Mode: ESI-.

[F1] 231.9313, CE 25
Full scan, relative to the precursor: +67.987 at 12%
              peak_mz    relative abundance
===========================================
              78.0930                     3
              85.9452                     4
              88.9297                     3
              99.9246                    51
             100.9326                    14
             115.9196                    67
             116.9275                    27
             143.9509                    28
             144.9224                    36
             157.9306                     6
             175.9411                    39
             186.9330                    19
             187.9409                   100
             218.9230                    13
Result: Likely inorganic or metal-containing ion. Confidence 0.80. Eluted at 6.3 min.

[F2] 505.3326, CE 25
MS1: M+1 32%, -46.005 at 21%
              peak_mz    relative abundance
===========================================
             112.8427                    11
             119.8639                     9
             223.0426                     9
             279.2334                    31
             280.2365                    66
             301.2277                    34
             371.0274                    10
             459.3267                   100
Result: Ion formula probably C33H45O4-. This scan alone may not settle the call. Confidence 0.81. Eluted at 6.3 min.
Annotated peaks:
- 459.3267 C32H43O2- (loss of CH2O2)
- 279.2334 C18H31O2-

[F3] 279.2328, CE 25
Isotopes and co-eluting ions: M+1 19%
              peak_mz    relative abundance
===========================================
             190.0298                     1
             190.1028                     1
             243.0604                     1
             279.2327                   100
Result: Ion formula probably C18H31O2-. Possibly formed in the source. Eluted at 6.3 min.

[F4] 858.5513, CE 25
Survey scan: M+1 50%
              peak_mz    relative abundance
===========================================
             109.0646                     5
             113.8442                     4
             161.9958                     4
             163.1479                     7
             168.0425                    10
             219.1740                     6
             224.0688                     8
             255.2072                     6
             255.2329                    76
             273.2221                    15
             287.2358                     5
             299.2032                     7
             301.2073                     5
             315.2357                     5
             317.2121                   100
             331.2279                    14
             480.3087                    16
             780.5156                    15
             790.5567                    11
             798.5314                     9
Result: Likely the lipid PC 36:4;O2 (C44H80NO10P, [M+HCOO]-). Confidence 0.81. Eluted at 6.3 min.
Annotated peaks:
- 480.3087 C23H47NO7P-
- 331.2279 C21H31O3-
- 317.2121 C20H29O3-
- 273.2221 C19H29O-
- 255.2329 C16H31O2-
- 224.0688 C7H15NO5P-
- 168.0425 C4H11NO4P-
- 161.9958 C4H5NO4P-

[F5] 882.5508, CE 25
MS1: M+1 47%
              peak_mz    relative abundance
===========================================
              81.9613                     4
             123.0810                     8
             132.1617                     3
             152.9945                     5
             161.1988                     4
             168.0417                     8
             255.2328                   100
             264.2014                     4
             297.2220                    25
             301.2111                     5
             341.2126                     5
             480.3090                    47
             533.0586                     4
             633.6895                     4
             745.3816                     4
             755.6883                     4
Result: Likely formula C46H80NO10P ([M+HCOO]-, ion C47H81NO12P-). Likely class: Glycerophospholipids. This scan alone may not settle the call. Confidence 0.89. Eluted at 6.3 min.
Annotated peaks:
- 480.3090 C23H47NO7P-
- 341.2126 C22H29O3-
- 297.2220 C21H29O-
- 255.2328 C16H31O2-
- 123.0810 C8H11O-

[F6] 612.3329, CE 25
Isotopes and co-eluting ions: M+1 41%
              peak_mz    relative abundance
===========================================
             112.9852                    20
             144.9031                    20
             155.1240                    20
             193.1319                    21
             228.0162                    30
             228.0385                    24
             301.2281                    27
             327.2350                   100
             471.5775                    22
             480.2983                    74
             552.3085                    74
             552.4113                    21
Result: Composition C31H51NO9P-; not identified further. This scan alone may not settle the call. Eluted at 6.3 min.

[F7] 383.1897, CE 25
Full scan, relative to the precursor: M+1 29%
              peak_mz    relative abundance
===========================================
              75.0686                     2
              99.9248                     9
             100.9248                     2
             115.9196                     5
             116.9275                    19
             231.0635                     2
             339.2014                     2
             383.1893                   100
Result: Reads as iron adduct ion (FeC16H38NO3Cl-). Confidence 0.51. Eluted at 6.3 min.

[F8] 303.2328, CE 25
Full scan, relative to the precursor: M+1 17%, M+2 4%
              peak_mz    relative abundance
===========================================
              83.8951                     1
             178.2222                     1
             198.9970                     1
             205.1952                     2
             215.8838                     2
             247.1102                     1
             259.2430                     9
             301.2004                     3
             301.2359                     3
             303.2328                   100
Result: Ion formula probably C20H31O2-. Possibly formed in the source. Eluted at 6.3 min.

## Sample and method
Organism or sample type: Mus musculus
Instrument: Thermo Q Exactive Plus Orbitrap
Preparation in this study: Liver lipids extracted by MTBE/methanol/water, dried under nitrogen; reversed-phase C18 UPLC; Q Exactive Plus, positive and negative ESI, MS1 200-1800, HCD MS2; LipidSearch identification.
Method: negative mode, reversed phase C18
Material: liver
Treatment: 24 h fasting, no NAC
Genotype: wild type
Sample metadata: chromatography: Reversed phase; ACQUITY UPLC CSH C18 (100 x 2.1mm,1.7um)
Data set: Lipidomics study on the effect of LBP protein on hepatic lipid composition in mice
